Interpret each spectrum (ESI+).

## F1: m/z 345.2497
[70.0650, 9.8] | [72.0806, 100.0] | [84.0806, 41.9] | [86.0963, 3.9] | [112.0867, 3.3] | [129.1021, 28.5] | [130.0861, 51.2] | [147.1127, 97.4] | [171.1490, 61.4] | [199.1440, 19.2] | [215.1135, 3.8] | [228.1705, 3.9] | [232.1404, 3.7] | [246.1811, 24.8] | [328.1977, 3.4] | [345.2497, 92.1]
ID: [M+H]+ of C16H32N4O4; a weak lead is valylvalyllysine, CC(C)C(N)C(=O)NC(C(=O)NC(CCCCN)C(=O)O)C(C)C or something close to it. RT = 2.3 min.
Peak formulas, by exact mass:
- 345.2497 = precursor
- 246.1811 = C11H24N3O3+ (loss of C5H9NO)
- 199.1440 = C10H19N2O2+
- 171.1490 = C9H19N2O+
- 147.1127 = C6H15N2O2+
- 130.0861 = C6H12NO2+
- 129.1021 = C6H13N2O+
- 84.0806 = C5H10N+
- 72.0806 = C4H10N+
- 70.0650 = C4H8N+
Chance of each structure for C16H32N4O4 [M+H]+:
- valylvalyllysine, CC(C)C(N)C(=O)NC(C(=O)NC(CCCCN)C(=O)O)C(C)C: 0.66
- other: 0.34

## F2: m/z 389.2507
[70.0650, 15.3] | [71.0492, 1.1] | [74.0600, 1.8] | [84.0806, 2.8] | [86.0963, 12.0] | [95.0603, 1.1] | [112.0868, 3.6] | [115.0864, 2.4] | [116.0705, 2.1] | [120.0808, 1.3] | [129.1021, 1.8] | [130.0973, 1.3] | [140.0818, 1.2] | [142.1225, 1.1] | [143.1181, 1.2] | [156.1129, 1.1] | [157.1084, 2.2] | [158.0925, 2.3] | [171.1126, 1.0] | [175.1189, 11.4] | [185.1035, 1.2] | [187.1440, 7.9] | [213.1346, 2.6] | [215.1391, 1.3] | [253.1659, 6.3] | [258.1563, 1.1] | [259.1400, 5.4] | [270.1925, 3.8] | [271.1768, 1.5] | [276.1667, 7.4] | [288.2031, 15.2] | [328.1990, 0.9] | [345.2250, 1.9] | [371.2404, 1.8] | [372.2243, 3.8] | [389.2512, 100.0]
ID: [M+H]+ of C16H32N6O5; a weak lead is Ile-Arg-Thr, CCC(C)C(N)C(=O)NC(CCCN=C(N)N)C(=O)NC(C(=O)O)C(C)O or something close to it. RT = 2.3 min.
Peak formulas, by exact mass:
- 389.2512 = precursor
- 372.2243 = C16H30N5O5+ (loss of NH3)
- 371.2404 = C16H31N6O4+ (loss of H2O)
- 345.2250 = C14H29N6O4+ (loss of C2H4O)
- 288.2031 = C12H26N5O3+
- 276.1667 = C10H22N5O4+
- 271.1768 = C12H23N4O3+
- 270.1925 = C12H24N5O2+
- 259.1400 = C10H19N4O4+
- 258.1563 = C10H20N5O3+
- 253.1659 = C12H21N4O2+
- 215.1391 = C10H19N2O3+
- 213.1346 = C9H17N4O2+
- 187.1440 = C9H19N2O2+
- 185.1035 = C7H13N4O2+
- 175.1189 = C6H15N4O2+
- 171.1126 = C8H15N2O2+
- 158.0925 = C6H12N3O2+
- 157.1084 = C6H13N4O+
- 156.1129 = C7H14N3O+
- 143.1181 = C7H15N2O+
- 142.1225 = C8H16NO+
- 140.0818 = C6H10N3O+
- 130.0973 = C5H12N3O+
- 129.1021 = C6H13N2O+
- 120.0808 = C8H10N+
- 116.0705 = C5H10NO2+
- 115.0864 = C5H11N2O+
- 112.0868 = C5H10N3+
- 95.0603 = C5H7N2+
- 86.0963 = C5H12N+
- 84.0806 = C5H10N+
- 74.0600 = C3H8NO+
- 71.0492 = C4H7O+
- 70.0650 = C4H8N+
Chance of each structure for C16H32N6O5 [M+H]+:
- Ile-Arg-Thr, CCC(C)C(N)C(=O)NC(CCCN=C(N)N)C(=O)NC(C(=O)O)C(C)O: 0.15
- other: 0.85

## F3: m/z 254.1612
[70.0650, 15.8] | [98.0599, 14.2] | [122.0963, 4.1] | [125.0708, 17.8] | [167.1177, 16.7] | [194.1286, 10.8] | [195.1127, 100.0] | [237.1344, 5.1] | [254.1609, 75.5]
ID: [M+H]+ of C11H19N5O2; a weak lead is Verpacamide A, NC(N)=NCCCC1NC(=O)C2CCCN2C1=O or something close to it. RT = 2.3 min.
Peak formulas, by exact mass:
- 254.1609 = precursor
- 237.1344 = C11H17N4O2+ (loss of NH3)
- 195.1127 = C10H15N2O2+ (loss of CH5N3)
- 194.1286 = C10H16N3O+ (loss of CH4N2O)
- 167.1177 = C9H15N2O+ (loss of C2H5N3O)
- 125.0708 = C6H9N2O+
- 122.0963 = C8H12N+
- 98.0599 = C5H8NO+
- 70.0650 = C4H8N+
Chance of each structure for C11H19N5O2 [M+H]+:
- Verpacamide A, NC(N)=NCCCC1NC(=O)C2CCCN2C1=O: 0.60
- other: 0.40

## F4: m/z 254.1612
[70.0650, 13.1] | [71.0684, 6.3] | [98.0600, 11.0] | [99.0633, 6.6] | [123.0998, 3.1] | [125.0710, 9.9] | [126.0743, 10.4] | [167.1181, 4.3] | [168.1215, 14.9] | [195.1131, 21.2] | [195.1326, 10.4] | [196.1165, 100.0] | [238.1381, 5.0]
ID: Tentative composition C11H20N5O2+. Much of the strong signal is not assigned to this ion. RT = 2.3 min

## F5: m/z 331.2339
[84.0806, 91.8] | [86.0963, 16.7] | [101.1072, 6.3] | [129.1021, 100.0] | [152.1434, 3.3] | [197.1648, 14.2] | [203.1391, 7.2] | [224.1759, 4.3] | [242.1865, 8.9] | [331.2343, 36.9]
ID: [M+H]+ of C15H30N4O4; a weak lead is Lys-Ala-Leu, CC(C)CC(NC(=O)C(C)NC(=O)C(N)CCCCN)C(=O)O or something close to it. Class: Polypeptides. RT = 2.4 min.
Peak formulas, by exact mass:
- 331.2343 = precursor
- 242.1865 = C12H24N3O2+ (loss of C3H7NO2)
- 224.1759 = C12H22N3O+
- 203.1391 = C9H19N2O3+
- 197.1648 = C11H21N2O+
- 129.1021 = C6H13N2O+
- 101.1072 = C5H13N2+
- 86.0963 = C5H12N+
- 84.0806 = C5H10N+
Chance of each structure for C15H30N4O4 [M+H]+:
- Lys-Ala-Ile, CCC(C)C(NC(=O)C(C)NC(=O)C(N)CCCCN)C(=O)O: 0.30
- Lys-Ala-Leu, CC(C)CC(NC(=O)C(C)NC(=O)C(N)CCCCN)C(=O)O: 0.12
- Lys-Ile-Ala, CCC(C)C(NC(=O)C(N)CCCCN)C(=O)NC(C)C(=O)O: 0.05
- other: 0.53

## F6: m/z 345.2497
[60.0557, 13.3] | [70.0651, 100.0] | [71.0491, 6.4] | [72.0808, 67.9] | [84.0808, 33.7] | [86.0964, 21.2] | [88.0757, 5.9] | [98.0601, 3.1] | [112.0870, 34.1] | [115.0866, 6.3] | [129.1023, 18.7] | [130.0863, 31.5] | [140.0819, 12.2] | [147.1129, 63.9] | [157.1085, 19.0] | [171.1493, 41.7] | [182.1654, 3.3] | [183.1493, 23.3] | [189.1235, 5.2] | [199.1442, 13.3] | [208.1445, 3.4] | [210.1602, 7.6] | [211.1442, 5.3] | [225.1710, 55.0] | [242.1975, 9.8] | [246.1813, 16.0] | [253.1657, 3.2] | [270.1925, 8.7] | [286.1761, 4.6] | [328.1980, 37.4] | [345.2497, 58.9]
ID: [M+H]+ of C16H32N4O4; a weak lead is valylvalyllysine, CC(C)C(N)C(=O)NC(C(=O)NC(CCCCN)C(=O)O)C(C)C or something close to it. RT = 2.4 min.
Peak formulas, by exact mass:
- 345.2497 = precursor
- 286.1761 = C13H24N3O4+ (loss of C3H9N)
- 246.1813 = C11H24N3O3+ (loss of C5H9NO)
- 225.1710 = C11H21N4O+
- 211.1442 = C11H19N2O2+
- 210.1602 = C11H20N3O+
- 199.1442 = C10H19N2O2+
- 189.1235 = C8H17N2O3+
- 183.1493 = C10H19N2O+
- 171.1493 = C9H19N2O+
- 157.1085 = C6H13N4O+
- 147.1129 = C6H15N2O2+
- 140.0819 = C6H10N3O+
- 130.0863 = C6H12NO2+
- 129.1023 = C6H13N2O+
- 115.0866 = C5H11N2O+
- 112.0870 = C5H10N3+
- 88.0757 = C4H10NO+
- 86.0964 = C5H12N+
- 84.0808 = C5H10N+
- 72.0808 = C4H10N+
- 71.0491 = C4H7O+
- 70.0651 = C4H8N+

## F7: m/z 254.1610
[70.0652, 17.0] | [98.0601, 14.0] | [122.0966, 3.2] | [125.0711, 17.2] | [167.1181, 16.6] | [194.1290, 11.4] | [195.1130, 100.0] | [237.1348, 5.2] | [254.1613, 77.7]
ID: [M+H]+ of C11H19N5O2; a weak lead is Verpacamide A, NC(N)=NCCCC1NC(=O)C2CCCN2C1=O or something close to it. RT = 2.4 min.
Peak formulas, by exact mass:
- 254.1613 = precursor
- 237.1348 = C11H17N4O2+ (loss of NH3)
- 195.1130 = C10H15N2O2+ (loss of CH5N3)
- 194.1290 = C10H16N3O+ (loss of CH4N2O)
- 167.1181 = C9H15N2O+ (loss of C2H5N3O)
- 125.0711 = C6H9N2O+
- 98.0601 = C5H8NO+
- 70.0652 = C4H8N+
Chance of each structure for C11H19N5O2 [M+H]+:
- Verpacamide A, NC(N)=NCCCC1NC(=O)C2CCCN2C1=O: 0.60
- other: 0.40

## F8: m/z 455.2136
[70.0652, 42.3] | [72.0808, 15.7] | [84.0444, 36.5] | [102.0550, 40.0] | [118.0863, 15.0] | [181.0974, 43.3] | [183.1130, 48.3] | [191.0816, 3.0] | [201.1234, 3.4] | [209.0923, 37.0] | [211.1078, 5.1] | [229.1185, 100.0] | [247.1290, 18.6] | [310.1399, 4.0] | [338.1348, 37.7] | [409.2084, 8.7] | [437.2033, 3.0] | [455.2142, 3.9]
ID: Ion C20H31N4O8+, likely [M+H]+ of C20H30N4O8; structure open. RT = 2.4 min.
Peak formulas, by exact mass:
- 455.2142 = precursor
- 409.2084 = C19H29N4O6+ (loss of CH2O2)
- 338.1348 = C15H20N3O6+
- 310.1399 = C14H20N3O5+
- 247.1290 = C10H19N2O5+
- 229.1185 = C10H17N2O4+
- 211.1078 = C10H15N2O3+
- 209.0923 = C10H13N2O3+
- 183.1130 = C9H15N2O2+
- 181.0974 = C9H13N2O2+
- 118.0863 = C5H12NO2+
- 102.0550 = C4H8NO2+
- 84.0444 = C4H6NO+
- 72.0808 = C4H10N+
- 70.0652 = C4H8N+
Chance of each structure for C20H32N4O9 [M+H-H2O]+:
- CC(C)C(NC(=O)C(CCC(=O)O)NC(=O)C1CCCN1C(=O)C(N)CCC(=O)O)C(=O)O (in silico): 0.10
- other: 0.90

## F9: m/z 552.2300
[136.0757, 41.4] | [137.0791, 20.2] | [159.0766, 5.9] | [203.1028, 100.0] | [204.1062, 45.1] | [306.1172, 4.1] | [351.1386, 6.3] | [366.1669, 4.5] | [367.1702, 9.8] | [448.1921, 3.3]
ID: [M+H]+ of C24H33N5O10; a weak lead is CC(NC(=O)C(N)CC(=O)O)C(=O)NC(Cc1ccc(O)cc1)C(=O)N1CCCC1C(=O)NC(CO)C(=O)O or something close to it. Class: Polypeptides. RT = 2.4 min.
Peak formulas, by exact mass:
- 367.1702 = C14H27N2O9+
- 351.1386 = C13H23N2O9+
- 203.1028 = C8H15N2O4+
- 159.0766 = C6H11N2O3+
- 136.0757 = C8H10NO+
Chance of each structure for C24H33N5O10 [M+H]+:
- CC(NC(=O)C(N)CC(=O)O)C(=O)NC(Cc1ccc(O)cc1)C(=O)N1CCCC1C(=O)NC(CO)C(=O)O: 0.54
- other: 0.46

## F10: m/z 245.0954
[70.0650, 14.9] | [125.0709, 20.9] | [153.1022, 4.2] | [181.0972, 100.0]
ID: [M+H]+ of C10H16N2O3S; a weak lead is Cyclo(L-Pro-OMet), C[S+]([O-])CCC1NC(=O)C2CCCN2C1=O or something close to it. Class: Carboxylic acids and derivatives. RT = 2.4 min.
Peak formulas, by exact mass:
- 181.0972 = C9H13N2O2+ (loss of CH4OS)
- 153.1022 = C8H13N2O+ (loss of C2H4O2S)
- 125.0709 = C6H9N2O+
- 70.0650 = C4H8N+
Chance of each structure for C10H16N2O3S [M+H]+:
- Cyclo(L-Pro-OMet), C[S+]([O-])CCC1NC(=O)C2CCCN2C1=O: 0.66
- other: 0.34

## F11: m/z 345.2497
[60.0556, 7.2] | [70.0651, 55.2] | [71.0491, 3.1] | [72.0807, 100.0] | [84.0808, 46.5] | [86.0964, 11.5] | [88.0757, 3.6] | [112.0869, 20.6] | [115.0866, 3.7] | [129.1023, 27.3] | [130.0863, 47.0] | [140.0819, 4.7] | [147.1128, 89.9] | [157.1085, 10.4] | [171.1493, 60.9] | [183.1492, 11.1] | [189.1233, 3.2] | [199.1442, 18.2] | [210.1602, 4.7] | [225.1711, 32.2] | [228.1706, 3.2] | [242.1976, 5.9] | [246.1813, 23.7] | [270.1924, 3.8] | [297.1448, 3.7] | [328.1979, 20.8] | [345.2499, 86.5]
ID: [M+H]+ of C16H32N4O4; a weak lead is valylvalyllysine, CC(C)C(N)C(=O)NC(C(=O)NC(CCCCN)C(=O)O)C(C)C or something close to it. Class: Polypeptides. RT = 2.4 min.
Peak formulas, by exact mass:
- 345.2499 = precursor
- 246.1813 = C11H24N3O3+ (loss of C5H9NO)
- 225.1711 = C11H21N4O+
- 210.1602 = C11H20N3O+
- 199.1442 = C10H19N2O2+
- 183.1492 = C10H19N2O+
- 171.1493 = C9H19N2O+
- 157.1085 = C6H13N4O+
- 147.1128 = C6H15N2O2+
- 140.0819 = C6H10N3O+
- 130.0863 = C6H12NO2+
- 129.1023 = C6H13N2O+
- 112.0869 = C5H10N3+
- 86.0964 = C5H12N+
- 84.0808 = C5H10N+
- 72.0807 = C4H10N+
- 70.0651 = C4H8N+
Chance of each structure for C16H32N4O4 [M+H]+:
- valylvalyllysine, CC(C)C(N)C(=O)NC(C(=O)NC(CCCCN)C(=O)O)C(C)C: 0.63
- other: 0.37

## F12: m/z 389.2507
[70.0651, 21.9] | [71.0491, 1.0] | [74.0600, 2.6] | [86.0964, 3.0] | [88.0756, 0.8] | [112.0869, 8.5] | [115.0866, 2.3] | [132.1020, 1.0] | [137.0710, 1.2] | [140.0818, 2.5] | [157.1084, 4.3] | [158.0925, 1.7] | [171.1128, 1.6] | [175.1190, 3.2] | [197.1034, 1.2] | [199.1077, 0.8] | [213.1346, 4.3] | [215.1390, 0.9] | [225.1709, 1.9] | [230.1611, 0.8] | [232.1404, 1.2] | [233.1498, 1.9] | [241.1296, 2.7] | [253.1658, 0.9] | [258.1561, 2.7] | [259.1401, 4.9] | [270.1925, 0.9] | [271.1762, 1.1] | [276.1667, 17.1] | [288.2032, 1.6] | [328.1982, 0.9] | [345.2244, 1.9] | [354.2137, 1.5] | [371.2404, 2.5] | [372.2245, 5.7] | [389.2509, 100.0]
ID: [M+H]+ of C16H32N6O5; a weak lead is Arg-Thr-Ile, CCC(C)C(NC(=O)C(NC(=O)C(N)CCCN=C(N)N)C(C)O)C(=O)O or something close to it. RT = 2.4 min.
Peak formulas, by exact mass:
- 389.2509 = precursor
- 372.2245 = C16H30N5O5+ (loss of NH3)
- 371.2404 = C16H31N6O4+ (loss of H2O)
- 354.2137 = C16H28N5O4+ (loss of H2O + NH3)
- 345.2244 = C14H29N6O4+ (loss of C2H4O)
- 328.1982 = C14H26N5O4+ (loss of C2H7NO)
- 288.2032 = C12H26N5O3+
- 276.1667 = C10H22N5O4+
- 271.1762 = C12H23N4O3+
- 270.1925 = C12H24N5O2+
- 259.1401 = C10H19N4O4+
- 258.1561 = C10H20N5O3+
- 241.1296 = C10H17N4O3+
- 233.1498 = C10H21N2O4+
- 232.1404 = C8H18N5O3+
- 225.1709 = C11H21N4O+
- 213.1346 = C9H17N4O2+
- 197.1034 = C8H13N4O2+
- 175.1190 = C6H15N4O2+
- 171.1128 = C8H15N2O2+
- 158.0925 = C6H12N3O2+
- 157.1084 = C6H13N4O+
- 140.0818 = C6H10N3O+
- 137.0710 = C7H9N2O+
- 132.1020 = C6H14NO2+
- 115.0866 = C5H11N2O+
- 112.0869 = C5H10N3+
- 86.0964 = C5H12N+
- 74.0600 = C3H8NO+
- 71.0491 = C4H7O+
- 70.0651 = C4H8N+

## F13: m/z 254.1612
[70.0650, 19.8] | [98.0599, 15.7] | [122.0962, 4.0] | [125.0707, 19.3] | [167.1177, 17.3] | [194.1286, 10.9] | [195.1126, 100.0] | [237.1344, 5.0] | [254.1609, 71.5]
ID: [M+H]+ of C11H19N5O2; a weak lead is Verpacamide A, NC(N)=NCCCC1NC(=O)C2CCCN2C1=O or something close to it. Class: Carboxylic acids and derivatives. RT = 2.4 min.
Peak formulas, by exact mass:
- 254.1609 = precursor
- 237.1344 = C11H17N4O2+ (loss of NH3)
- 195.1126 = C10H15N2O2+ (loss of CH5N3)
- 194.1286 = C10H16N3O+ (loss of CH4N2O)
- 167.1177 = C9H15N2O+ (loss of C2H5N3O)
- 125.0707 = C6H9N2O+
- 98.0599 = C5H8NO+
- 70.0650 = C4H8N+
Chance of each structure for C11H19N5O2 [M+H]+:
- Verpacamide A, NC(N)=NCCCC1NC(=O)C2CCCN2C1=O: 0.59
- other: 0.41

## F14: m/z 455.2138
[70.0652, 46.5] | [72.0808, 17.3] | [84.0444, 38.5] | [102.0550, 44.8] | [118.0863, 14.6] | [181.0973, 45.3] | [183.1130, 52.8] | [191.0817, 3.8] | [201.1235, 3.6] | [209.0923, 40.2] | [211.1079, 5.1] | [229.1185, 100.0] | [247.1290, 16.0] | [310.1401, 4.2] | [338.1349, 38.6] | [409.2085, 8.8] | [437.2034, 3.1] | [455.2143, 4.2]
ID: Ion C20H31N4O8+, likely [M+H]+ of C20H30N4O8; structure open. RT = 2.4 min.
Peak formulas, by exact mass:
- 455.2143 = precursor
- 409.2085 = C19H29N4O6+ (loss of CH2O2)
- 338.1349 = C15H20N3O6+
- 310.1401 = C14H20N3O5+
- 247.1290 = C10H19N2O5+
- 229.1185 = C10H17N2O4+
- 211.1079 = C10H15N2O3+
- 209.0923 = C10H13N2O3+
- 183.1130 = C9H15N2O2+
- 181.0973 = C9H13N2O2+
- 118.0863 = C5H12NO2+
- 102.0550 = C4H8NO2+
- 84.0444 = C4H6NO+
- 72.0808 = C4H10N+
- 70.0652 = C4H8N+
Chance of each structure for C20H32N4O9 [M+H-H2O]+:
- CC(C)C(NC(=O)C(CCC(=O)O)NC(=O)C1CCCN1C(=O)C(N)CCC(=O)O)C(=O)O (in silico): 0.10
- other: 0.90

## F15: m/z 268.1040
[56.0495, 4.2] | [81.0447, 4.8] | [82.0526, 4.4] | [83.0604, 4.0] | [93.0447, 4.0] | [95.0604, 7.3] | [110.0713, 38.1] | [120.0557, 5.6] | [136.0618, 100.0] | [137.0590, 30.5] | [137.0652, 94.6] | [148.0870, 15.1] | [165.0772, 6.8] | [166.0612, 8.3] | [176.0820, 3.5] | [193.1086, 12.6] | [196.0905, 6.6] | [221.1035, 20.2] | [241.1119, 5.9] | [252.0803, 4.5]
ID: Likely Adenosine, Nc1ncnc2c1ncn2C1OC(CO)C(O)C1O or a close isomer (C10H13N5O4, [M+H]+). RT = 2.5 min.
Peak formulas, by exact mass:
- 193.1086 = C9H13N4O+ (loss of CHNO3)
- 166.0612 = C7H8N3O2+
- 165.0772 = C7H9N4O+
- 148.0870 = C8H10N3+
- 136.0618 = C5H6N5+
- 120.0557 = C6H6N3+
- 110.0713 = C5H8N3+
- 95.0604 = C5H7N2+
- 93.0447 = C5H5N2+
- 83.0604 = C4H7N2+
- 81.0447 = C4H5N2+
- 56.0495 = C3H6N+
Chance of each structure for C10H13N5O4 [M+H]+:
- Adenosine, Nc1ncnc2c1ncn2C1OC(CO)C(O)C1O: 0.46
- other: 0.54

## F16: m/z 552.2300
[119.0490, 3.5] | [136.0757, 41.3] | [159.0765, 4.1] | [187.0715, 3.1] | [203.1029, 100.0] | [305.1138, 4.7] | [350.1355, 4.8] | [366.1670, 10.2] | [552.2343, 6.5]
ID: [M+H]+ of C24H33N5O10; a weak lead is CC(NC(=O)C(N)CC(=O)O)C(=O)NC(Cc1ccc(O)cc1)C(=O)N1CCCC1C(=O)NC(CO)C(=O)O or something close to it. RT = 2.5 min.
Peak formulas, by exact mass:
- 552.2343 = precursor
- 366.1670 = C19H26O7+•
- 305.1138 = C15H17N2O5+
- 203.1029 = C8H15N2O4+
- 159.0765 = C6H11N2O3+
- 136.0757 = C8H10NO+
Chance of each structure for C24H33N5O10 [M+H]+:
- CC(NC(=O)C(N)CC(=O)O)C(=O)NC(Cc1ccc(O)cc1)C(=O)N1CCCC1C(=O)NC(CO)C(=O)O: 0.54
- other: 0.46

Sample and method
Sample origin: Bifidobacterium longum
Mass spectrometer: Orbitrap Fusion Lumos
Preparation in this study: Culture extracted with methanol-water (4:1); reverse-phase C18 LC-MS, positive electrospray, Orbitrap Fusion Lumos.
Sample: time: 8 hours; material: culture; treatment: GR-7 (bile salt hydrolase inhibitor) with cholic acid and deoxycholic acid; extract: methanol-water (4:1); method: C18 reverse phase, positive ESI, Orbitrap Fusion Lumos
Data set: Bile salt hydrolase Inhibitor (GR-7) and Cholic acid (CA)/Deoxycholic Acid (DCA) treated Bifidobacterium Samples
